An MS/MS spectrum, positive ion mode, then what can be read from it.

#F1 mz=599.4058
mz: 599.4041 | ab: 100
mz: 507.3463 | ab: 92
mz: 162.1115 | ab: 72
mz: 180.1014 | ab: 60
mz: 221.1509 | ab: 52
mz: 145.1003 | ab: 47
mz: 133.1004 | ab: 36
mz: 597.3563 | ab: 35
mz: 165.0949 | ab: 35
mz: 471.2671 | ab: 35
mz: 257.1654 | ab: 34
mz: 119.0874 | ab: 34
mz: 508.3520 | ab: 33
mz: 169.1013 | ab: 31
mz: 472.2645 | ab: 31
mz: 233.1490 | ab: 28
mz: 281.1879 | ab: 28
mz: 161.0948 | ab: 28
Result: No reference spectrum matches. No confident formula. Fragments with one fitting formula: 169.1013 C13H13+, 133.1004 C10H13+. Observed at 8.4 min.

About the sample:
Source: Homo sapiens
MS platform: maXis
Study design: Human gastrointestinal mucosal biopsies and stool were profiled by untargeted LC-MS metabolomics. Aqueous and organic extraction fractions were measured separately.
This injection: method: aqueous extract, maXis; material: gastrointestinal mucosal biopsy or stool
Project: Human dataset
Repository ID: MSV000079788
